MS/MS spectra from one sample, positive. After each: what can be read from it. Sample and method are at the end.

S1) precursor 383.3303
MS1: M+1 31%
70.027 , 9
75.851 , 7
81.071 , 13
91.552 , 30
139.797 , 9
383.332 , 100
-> Tentative composition C27H43O+. A better scan would help confirm this. Retention time: 2.7 min. Energy setting: 30.

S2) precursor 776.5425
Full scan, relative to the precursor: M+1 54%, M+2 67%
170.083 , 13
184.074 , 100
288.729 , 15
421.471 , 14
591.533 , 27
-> Likely formula C41H78NO10P ([M+H]+, ion C41H79NO10P+). Likely class: Glycerophospholipids. (p = 0.81). Retention time: 2.7 min. Energy setting: 30.
Peaks: m/z 184.074 C5H15NO4P+

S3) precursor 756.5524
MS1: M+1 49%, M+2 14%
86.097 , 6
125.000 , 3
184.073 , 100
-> Likely formula C42H78NO8P ([M+H]+, ion C42H79NO8P+). Likely class: Glycerophospholipids. (p = 0.93). Retention time: 2.7 min. Energy setting: 30.
Peaks: m/z 184.073 C5H15NO4P+ | m/z 86.097 C5H12N+

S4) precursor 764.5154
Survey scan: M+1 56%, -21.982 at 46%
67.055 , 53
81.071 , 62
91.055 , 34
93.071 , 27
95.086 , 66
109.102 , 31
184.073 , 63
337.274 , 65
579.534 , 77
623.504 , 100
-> Tentative composition C41H76NNaO8P+. This ion alone may not settle the call. (p = 0.81). Retention time: 2.7 min. Energy setting: 30.
Peaks: m/z 623.504 C39H68NaO4+ | m/z 579.534 C35H72NaO4+ | m/z 109.102 C8H13+ | m/z 95.086 C7H11+ | m/z 93.071 C7H9+ | m/z 91.055 C7H7+ | m/z 81.071 C6H9+ | m/z 67.055 C5H7+

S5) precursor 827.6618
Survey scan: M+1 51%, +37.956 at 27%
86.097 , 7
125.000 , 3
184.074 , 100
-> Tentative composition C47H92N2O7P+. This ion alone may not settle the call. (p = 0.75). Retention time: 2.7 min. Energy setting: 30.
Peaks: m/z 184.074 C5H15NO4P+ | m/z 86.097 C5H12N+

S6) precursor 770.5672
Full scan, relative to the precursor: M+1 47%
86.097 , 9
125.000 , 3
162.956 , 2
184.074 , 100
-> Tentative composition C43H81NO8P+. (p = 0.81). Retention time: 2.7 min. Energy setting: 30.
Peaks: m/z 184.074 C5H15NO4P+ | m/z 86.097 C5H12N+

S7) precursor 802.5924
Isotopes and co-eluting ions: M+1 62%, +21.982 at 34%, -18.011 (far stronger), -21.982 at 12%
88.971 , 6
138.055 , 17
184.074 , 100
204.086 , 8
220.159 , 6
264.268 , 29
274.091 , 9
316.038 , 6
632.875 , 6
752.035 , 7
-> Likely the lipid PC 36:2;O (C44H84NO9P, [M+H]+). A better scan would help confirm this. (p = 0.87). Retention time: 2.7 min. Energy setting: 30.
Peaks: m/z 184.074 C5H15NO4P+ | m/z 138.055 C7H8NO2+

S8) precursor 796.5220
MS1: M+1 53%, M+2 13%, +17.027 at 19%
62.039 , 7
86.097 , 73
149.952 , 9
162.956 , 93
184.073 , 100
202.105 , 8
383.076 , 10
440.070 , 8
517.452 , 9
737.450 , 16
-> Tentative composition C45H76NNaO7P+. This ion alone may not settle the call. (p = 0.69). Retention time: 2.8 min. Energy setting: 30.
Peaks: m/z 86.097 C5H12N+

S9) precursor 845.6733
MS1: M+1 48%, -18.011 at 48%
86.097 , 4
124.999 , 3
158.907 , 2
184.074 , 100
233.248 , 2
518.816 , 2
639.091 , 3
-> Likely formula C47H90NO8P ([M+NH4]+, ion C47H94N2O8P+). A better scan would help confirm this. (p = 0.75). Retention time: 2.8 min. Energy setting: 30.
Peaks: m/z 184.074 C5H15NO4P+

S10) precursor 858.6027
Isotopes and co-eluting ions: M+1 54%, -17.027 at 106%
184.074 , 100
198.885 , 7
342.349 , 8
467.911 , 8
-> Tentative composition C50H85NO8P+. (p = 0.64). Retention time: 2.8 min. Energy setting: 30.
Peaks: m/z 184.074 C5H15NO4P+

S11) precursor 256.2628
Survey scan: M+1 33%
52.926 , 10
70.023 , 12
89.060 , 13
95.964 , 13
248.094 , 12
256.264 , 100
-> Tentative composition C16H34NO+. Retention time: 2.8 min. Energy setting: 30.

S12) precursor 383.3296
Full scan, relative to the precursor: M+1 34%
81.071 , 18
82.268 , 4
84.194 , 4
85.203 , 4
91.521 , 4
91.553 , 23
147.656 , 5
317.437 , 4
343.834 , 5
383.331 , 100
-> Tentative composition C27H43O+. A better scan would help confirm this. Retention time: 2.8 min. Energy setting: 30.

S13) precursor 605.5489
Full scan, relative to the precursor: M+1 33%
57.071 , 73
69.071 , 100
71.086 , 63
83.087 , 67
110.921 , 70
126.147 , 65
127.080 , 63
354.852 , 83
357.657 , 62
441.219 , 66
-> Tentative composition C39H73O4+. Some main peaks are unassigned, so the spectrum may be mixed. Retention time: 2.8 min. Energy setting: 30.

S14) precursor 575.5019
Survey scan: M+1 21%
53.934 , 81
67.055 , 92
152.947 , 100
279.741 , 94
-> Likely inorganic or metal-containing ion. (p = 0.65). Retention time: 2.8 min. Energy setting: 30.

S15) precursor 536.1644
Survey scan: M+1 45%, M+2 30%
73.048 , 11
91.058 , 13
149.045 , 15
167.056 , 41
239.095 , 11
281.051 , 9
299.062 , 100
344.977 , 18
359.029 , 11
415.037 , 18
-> Likely siloxane background ion. (p = 0.95). Retention time: 2.9 min. Energy setting: 30.

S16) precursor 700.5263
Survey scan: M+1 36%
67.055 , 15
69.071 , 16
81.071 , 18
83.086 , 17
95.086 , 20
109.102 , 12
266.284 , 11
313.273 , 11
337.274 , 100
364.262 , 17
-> Composition C39H75NO7P+; not identified further. Retention time: 2.9 min. Energy setting: 30.

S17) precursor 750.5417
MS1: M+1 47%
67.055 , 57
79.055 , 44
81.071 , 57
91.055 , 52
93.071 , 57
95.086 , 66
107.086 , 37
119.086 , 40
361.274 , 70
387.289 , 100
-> Composition C43H77NO7P+; not identified further. Likely class: Glycerophospholipids. (p = 0.96). Retention time: 2.9 min. Energy setting: 30.
Peaks: m/z 119.086 C9H11+ | m/z 107.086 C8H11+ | m/z 95.086 C7H11+ | m/z 93.071 C7H9+ | m/z 91.055 C7H7+ | m/z 81.071 C6H9+ | m/z 79.055 C6H7+ | m/z 67.055 C5H7+

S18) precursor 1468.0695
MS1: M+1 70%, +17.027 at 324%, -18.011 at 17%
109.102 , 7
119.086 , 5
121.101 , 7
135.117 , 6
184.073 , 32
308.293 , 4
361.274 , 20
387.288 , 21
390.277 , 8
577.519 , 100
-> Fragments with one fitting formula: 135.117 C10H15+, 121.101 C9H13+, 119.086 C9H11+, 109.102 C8H13+. No confident formula. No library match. Retention time: 2.9 min. Energy setting: 30.

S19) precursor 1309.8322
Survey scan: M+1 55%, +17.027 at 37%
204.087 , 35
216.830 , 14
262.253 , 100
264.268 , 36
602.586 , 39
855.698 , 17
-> Tentative composition C66H121N2O23+. A better scan would help confirm this. Retention time: 2.9 min. Energy setting: 30.

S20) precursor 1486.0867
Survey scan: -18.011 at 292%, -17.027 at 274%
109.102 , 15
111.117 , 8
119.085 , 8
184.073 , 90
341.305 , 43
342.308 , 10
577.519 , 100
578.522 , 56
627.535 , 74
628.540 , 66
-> Composition C80H156N2NaO16P2+; not identified further. This ion alone may not settle the call. Some main peaks are unassigned, so the spectrum may be mixed. Retention time: 2.9 min. Energy setting: 30.

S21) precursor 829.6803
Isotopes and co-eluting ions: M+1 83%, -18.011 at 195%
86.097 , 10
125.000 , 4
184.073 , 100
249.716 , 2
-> Tentative composition C47H94N2O7P+. (p = 0.64). Retention time: 2.9 min. Energy setting: 30.
Peaks: m/z 184.073 C5H15NO4P+ | m/z 86.097 C5H12N+

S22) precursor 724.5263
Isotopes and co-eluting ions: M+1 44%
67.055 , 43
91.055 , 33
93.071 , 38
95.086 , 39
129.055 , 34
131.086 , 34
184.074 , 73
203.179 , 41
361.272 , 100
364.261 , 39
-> Composition C41H75NO7P+; not identified further. Likely class: Glycerophospholipids. (p = 0.99). Retention time: 2.9 min. Energy setting: 30.
Peaks: m/z 184.074 C5H15NO4P+ | m/z 131.086 C10H11+ | m/z 129.055 C6H9O3+ | m/z 95.086 C7H11+ | m/z 93.071 C7H9+ | m/z 91.055 C7H7+ | m/z 67.055 C5H7+

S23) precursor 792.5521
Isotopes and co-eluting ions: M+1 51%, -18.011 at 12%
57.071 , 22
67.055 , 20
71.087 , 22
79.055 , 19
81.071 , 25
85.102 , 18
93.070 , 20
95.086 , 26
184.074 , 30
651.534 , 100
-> Composition C45H79NO8P+; not identified further. Likely class: Glycerophospholipids. (p = 1.00). Retention time: 2.9 min. Energy setting: 30.
Peaks: m/z 184.074 C5H15NO4P+ | m/z 95.086 C7H11+ | m/z 93.070 C7H9+ | m/z 85.102 C6H13+ | m/z 81.071 C6H9+ | m/z 79.055 C6H7+ | m/z 71.087 C5H11+ | m/z 67.055 C5H7+ | m/z 57.071 C4H9+

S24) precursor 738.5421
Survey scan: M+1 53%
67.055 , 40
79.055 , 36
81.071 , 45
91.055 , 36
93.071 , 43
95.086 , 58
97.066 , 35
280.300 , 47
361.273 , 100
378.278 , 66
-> Composition C42H77NO7P+; not identified further. Likely class: Glycerophospholipids. (p = 1.00). Retention time: 2.9 min. Energy setting: 30.
Peaks: m/z 378.278 C19H41NO4P+ | m/z 97.066 C6H9O+ | m/z 95.086 C7H11+ | m/z 93.071 C7H9+ | m/z 91.055 C7H7+ | m/z 81.071 C6H9+ | m/z 79.055 C6H7+ | m/z 67.055 C5H7+

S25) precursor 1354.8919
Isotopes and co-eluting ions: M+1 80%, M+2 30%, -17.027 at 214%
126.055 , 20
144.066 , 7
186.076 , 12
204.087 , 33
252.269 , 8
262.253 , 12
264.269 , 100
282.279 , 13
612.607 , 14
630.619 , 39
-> [M+NH4]+ of C68H124N2O23; a weak lead is GA1 d18:1/24:1, CCCCCCCCC=CCCCCCCCCCCCCCC(=O)NC(COC1OC(CO)C(OC2OC(CO)C(OC3OC(CO)C(O)C(OC4OC(CO)C(O)C(O)C4O)C3NC(C)=O)C(O)C2O)C(O)C1O)C(O)C=CCCCCCCCCCCCCC or something close to it. Likely class: Sphingolipids. (p = 0.52). Retention time: 3.0 min. Energy setting: 30.
Peaks: m/z 282.279 C18H36NO+ | m/z 264.269 C18H34N+ | m/z 262.253 C18H32N+ | m/z 252.269 C17H34N+ | m/z 204.087 C8H14NO5+ | m/z 186.076 C8H12NO4+ | m/z 144.066 C6H10NO3+ | m/z 126.055 C6H8NO2+

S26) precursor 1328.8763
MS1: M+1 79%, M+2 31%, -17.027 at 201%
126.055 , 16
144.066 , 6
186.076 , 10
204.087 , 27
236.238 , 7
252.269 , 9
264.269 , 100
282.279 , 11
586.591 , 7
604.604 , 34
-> [M+NH4]+ of C66H122N2O23; a weak lead is CCCCCCCCCCCCCC=CC(O)C(COC1OC(CO)C(OC2OC(CO)C(O)C(OC3OC(CO)C(O)C(OC4OC(CO)C(O)C(O)C4O)C3NC(C)=O)C2O)C(O)C1O)NC(=O)CCCCCCCCCCCCCCCCCCCCC or something close to it. (p = 0.52). Retention time: 3.0 min. Energy setting: 30.
Peaks: m/z 264.269 C18H34N+ | m/z 252.269 C17H34N+ | m/z 236.238 C16H30N+ | m/z 204.087 C8H14NO5+ | m/z 186.076 C8H12NO4+ | m/z 144.066 C6H10NO3+ | m/z 126.055 C6H8NO2+

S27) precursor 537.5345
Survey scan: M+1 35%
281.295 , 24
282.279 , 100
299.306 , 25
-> [M+H]+ of C34H68N2O2; probably N-[2-(hexadecanoylamino)ethyl]hexadecanamide, CCCCCCCCCCCCCCCC(=O)NCCNC(=O)CCCCCCCCCCCCCCC or a near isomer. Likely class: Fatty Acyls. (p = 0.73). Retention time: 3.0 min. Energy setting: 30.
Peaks: m/z 299.306 C18H39N2O+ | m/z 282.279 C18H36NO+ | m/z 281.295 C18H37N2+
Ranked candidates for C34H68N2O2 [M+H]+: N-[2-(hexadecanoylamino)ethyl]hexadecanamide, CCCCCCCCCCCCCCCC(=O)NCCNC(=O)CCCCCCCCCCCCCCC (0.73) | 2-hexyl-N-[2-(2-hexyldecanoylamino)ethyl]decanamide, CCCCCCCCC(CCCCCC)C(=O)NCCNC(=O)C(CCCCCC)CCCCCCCC (0.04) | something else (0.23)

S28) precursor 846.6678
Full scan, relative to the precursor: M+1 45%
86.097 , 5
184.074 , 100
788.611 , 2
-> Tentative composition C49H94NNaO6P+. This ion alone may not settle the call. (p = 0.85). Retention time: 3.0 min. Energy setting: 30.
Peaks: m/z 86.097 C5H12N+

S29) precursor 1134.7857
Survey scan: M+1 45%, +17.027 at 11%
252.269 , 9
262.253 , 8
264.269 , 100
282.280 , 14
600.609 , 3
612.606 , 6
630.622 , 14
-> Likely formula C60H111NO18 ([M+H]+, ion C60H112NO18+). Likely class: Sphingolipids. (p = 0.94). Retention time: 3.0 min. Energy setting: 30.
Peaks: m/z 630.622 C42H80NO2+ | m/z 282.280 C18H36NO+ | m/z 264.269 C18H34N+
Ranked candidates for C60H111NO18 [M+H]+: CCCCCCCCC=CCCCCCCCCCCCCCC(=O)NC(COC1OC(CO)C(OC2OC(CO)C(OC3OC(CO)C(O)C(O)C3O)C(O)C2O)C(O)C1O)C(O)C=CCCCCCCCCCCCCC (0.30) | iGb3Cer d18:1/24:1, CCCCCCCCC=CCCCCCCCCCCCCCC(=O)NC(COC1OC(CO)C(OC2OC(CO)C(O)C(OC3OC(CO)C(O)C(O)C3O)C2O)C(O)C1O)C(O)C=CCCCCCCCCCCCCC (0.12) | something else (0.58)

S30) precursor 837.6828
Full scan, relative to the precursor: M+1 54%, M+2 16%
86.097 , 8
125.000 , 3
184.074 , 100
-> Likely formula C49H93N2O6P ([M+H]+, ion C49H94N2O6P+). (p = 0.83). Retention time: 3.0 min. Energy setting: 30.
Peaks: m/z 184.074 C5H15NO4P+ | m/z 86.097 C5H12N+

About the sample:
Species: Homo sapiens
Acquired on: Thermo Q Exactive Orbitrap
Method: reversed-phase C18, positive mode
Extract: methanol
Clinical group: MSUD after liver transplant
Material: whole blood
Run details: chromatography: Reversed phase; Phenomenex Kinetex C18 (30 x 2.1mm,1.7um); sample source: Whole blood
Project: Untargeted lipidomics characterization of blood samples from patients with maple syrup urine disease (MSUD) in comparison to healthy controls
